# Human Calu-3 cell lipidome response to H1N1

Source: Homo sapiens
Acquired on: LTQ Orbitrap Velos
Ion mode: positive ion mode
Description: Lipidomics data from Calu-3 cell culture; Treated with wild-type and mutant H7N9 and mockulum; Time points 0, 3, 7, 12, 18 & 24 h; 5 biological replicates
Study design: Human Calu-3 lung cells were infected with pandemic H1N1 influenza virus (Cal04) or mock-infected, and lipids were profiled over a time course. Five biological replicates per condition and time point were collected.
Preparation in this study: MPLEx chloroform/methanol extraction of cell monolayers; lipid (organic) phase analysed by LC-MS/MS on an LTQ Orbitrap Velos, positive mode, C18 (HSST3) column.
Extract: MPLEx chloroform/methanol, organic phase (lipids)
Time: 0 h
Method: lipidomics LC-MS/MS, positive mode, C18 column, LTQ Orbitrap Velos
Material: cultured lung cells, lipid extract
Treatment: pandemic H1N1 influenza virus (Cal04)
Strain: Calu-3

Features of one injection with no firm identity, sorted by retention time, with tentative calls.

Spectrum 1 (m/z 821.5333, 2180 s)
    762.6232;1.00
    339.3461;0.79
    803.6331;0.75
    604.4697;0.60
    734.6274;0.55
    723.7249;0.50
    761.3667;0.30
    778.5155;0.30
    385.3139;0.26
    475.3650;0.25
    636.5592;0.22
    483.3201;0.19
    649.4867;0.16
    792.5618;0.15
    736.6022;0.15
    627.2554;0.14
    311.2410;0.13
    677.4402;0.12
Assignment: Tentative composition C46H78O10P+. A better scan would help confirm this. Much of the strong signal is not assigned to this ion.

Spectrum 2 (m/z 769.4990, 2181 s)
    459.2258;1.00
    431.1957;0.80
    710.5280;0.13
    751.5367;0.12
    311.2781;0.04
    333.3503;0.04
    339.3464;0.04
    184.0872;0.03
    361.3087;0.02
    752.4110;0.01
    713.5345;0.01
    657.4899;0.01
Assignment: Tentative composition C40H75NaO10P+. A better scan would help confirm this.

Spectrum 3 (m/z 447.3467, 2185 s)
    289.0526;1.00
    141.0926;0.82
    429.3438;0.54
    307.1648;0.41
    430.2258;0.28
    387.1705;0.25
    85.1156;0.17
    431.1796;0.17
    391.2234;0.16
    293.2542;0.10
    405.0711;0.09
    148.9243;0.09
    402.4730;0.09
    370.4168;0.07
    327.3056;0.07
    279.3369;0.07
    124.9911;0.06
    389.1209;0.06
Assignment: Tentative composition C28H47O4+. Much of the strong signal is not assigned to this ion.

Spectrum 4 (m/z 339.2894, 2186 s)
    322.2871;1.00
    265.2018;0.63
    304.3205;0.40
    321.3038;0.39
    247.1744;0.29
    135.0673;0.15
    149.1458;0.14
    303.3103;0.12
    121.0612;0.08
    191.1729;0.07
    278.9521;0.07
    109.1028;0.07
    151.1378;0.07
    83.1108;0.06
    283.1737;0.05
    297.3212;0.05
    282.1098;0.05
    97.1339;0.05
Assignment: Tentative composition C21H39O3+.

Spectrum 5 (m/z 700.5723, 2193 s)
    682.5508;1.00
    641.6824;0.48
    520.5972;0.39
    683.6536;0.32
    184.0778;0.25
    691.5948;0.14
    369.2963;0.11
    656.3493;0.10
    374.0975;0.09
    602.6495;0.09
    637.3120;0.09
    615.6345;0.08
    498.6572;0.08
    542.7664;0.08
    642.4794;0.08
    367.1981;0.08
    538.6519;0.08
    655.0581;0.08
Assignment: Ion formula C40H78NO8+; adduct and structure open. Much of the strong signal is not assigned to this ion.

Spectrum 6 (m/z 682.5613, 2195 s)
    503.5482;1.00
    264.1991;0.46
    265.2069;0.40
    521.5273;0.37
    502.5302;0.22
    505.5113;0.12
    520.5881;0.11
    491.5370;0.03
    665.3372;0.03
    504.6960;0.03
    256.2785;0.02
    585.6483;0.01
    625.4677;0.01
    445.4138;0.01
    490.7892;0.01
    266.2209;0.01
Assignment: Ion formula C40H76NO7+; adduct and structure open. A better scan would help confirm this.

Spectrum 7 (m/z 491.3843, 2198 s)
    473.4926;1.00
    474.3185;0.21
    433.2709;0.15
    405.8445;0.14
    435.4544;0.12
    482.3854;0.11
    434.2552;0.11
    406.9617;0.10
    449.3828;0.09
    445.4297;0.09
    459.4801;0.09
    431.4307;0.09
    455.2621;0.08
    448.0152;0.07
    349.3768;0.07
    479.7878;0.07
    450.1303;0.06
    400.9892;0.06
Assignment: Tentative composition C29H51N2O4+. A better scan would help confirm this.

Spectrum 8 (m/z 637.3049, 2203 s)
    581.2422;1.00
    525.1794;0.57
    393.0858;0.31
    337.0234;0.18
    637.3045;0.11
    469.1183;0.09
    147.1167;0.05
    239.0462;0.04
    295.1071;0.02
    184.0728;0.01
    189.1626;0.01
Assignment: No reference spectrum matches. Ranked ion formulas (unconfirmed): C33H51O8P2+, score 0.23. Neutral losses: C4H8 to 581.2422.
